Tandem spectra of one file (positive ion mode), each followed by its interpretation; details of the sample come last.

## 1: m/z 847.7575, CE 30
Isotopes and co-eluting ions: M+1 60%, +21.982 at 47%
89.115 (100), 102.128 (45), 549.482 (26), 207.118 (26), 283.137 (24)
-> Ion formula probably C53H100NO6+. What was isolated is the M+1 isotope of that ion. Retention time: 20.1 min.

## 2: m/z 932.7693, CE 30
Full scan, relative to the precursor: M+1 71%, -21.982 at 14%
102.127 (100), 601.524 (63), 615.534 (59, C40H71O4+), 617.548 (46, C40H73O4+), 109.101 (26, C8H13+), 326.190 (21, C24H24N+), 329.717 (20)
-> Ion formula probably C60H102NO6+. This scan alone may not settle the call. Confidence 0.77. Retention time: 20.1 min.

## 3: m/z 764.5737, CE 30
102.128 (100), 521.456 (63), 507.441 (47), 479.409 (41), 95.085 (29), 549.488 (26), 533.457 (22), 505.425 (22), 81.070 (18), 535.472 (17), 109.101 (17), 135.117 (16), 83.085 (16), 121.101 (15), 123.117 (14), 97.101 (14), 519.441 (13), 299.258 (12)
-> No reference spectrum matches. No formula scored well. Fragments with one fitting formula: 135.117 C10H15+, 123.117 C9H15+, 121.101 C9H13+, 109.101 C8H13+, 102.128 C6H16N+, 97.101 C7H13+, 95.085 C7H11+, 83.085 C6H11+, 81.070 C6H9+. The spectrum may be mixed. Retention time: 20.1 min.

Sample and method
Organism or sample type: Caenorhabditis elegans
Mass spectrometer: Thermo Orbitrap ID-X Tribrid
Method: positive mode lipidomics, C18
Material: whole worms (day 1 adults)
Medium: NGM plates with OP50, 51 mM NaCl
Time: day 1 adult
Genotype: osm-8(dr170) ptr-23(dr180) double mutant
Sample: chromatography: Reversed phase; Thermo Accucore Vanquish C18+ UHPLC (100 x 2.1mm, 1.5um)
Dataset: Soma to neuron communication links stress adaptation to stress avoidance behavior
